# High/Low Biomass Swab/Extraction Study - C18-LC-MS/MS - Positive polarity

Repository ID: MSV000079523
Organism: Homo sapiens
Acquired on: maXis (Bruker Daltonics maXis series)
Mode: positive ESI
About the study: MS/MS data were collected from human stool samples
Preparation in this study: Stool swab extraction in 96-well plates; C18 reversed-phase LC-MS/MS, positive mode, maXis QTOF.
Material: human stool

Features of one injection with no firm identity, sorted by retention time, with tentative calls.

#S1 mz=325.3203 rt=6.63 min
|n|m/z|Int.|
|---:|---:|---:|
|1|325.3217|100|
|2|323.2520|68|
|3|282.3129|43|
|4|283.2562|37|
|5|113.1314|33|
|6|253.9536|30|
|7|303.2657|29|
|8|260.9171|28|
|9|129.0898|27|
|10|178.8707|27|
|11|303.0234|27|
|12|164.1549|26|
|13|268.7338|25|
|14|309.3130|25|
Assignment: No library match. No confident formula. Neutral losses: HNCO to 282.3129. By mass alone: 113.1314 C8H17+.

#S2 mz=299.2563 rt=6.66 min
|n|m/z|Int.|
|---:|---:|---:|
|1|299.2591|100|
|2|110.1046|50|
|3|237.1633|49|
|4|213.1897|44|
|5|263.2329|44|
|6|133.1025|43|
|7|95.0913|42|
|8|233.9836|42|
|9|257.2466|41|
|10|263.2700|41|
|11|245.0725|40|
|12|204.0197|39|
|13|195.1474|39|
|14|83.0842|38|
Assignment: Best ion formula, uncertain: C18H35O3+. A better scan would help confirm this. Some main peaks are unassigned, so the spectrum may be mixed.

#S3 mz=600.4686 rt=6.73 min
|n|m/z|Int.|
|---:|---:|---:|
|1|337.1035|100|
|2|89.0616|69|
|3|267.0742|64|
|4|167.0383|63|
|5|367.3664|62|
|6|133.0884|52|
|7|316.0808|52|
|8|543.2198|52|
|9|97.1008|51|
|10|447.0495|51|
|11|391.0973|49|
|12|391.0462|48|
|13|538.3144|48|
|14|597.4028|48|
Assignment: Best ion formula, uncertain: C30H66NO10+. Some main peaks are unassigned, so the spectrum may be mixed.

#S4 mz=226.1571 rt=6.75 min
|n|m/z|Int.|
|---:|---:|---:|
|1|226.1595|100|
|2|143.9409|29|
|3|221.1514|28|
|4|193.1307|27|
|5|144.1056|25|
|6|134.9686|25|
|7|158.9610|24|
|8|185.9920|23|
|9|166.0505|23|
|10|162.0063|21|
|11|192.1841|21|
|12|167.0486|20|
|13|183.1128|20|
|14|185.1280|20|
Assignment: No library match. No confident formula.

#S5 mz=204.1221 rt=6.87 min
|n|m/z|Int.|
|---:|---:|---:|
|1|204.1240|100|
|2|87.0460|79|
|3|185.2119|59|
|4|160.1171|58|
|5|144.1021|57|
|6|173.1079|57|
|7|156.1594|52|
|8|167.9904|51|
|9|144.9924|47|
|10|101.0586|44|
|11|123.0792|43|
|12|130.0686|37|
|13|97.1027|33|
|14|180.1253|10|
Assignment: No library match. No confident formula. Neutral losses: C2H4O2 to 144.1021.

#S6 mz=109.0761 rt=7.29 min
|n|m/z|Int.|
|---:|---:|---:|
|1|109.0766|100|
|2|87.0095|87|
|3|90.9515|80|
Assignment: Best ion formula, uncertain: C6H9N2+. A better scan would help confirm this.

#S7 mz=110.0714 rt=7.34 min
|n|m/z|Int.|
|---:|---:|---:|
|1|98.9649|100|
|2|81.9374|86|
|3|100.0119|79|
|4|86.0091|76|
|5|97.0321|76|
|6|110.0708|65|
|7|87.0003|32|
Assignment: Best ion formula, uncertain: C5H8N3+. Some main peaks are unassigned, so the spectrum may be mixed.

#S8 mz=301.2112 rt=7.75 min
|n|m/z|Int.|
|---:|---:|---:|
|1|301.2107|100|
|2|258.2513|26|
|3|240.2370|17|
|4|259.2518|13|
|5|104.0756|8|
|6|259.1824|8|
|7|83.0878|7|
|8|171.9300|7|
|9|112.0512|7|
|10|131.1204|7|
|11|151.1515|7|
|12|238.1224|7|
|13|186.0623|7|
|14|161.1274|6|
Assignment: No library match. No confident formula.
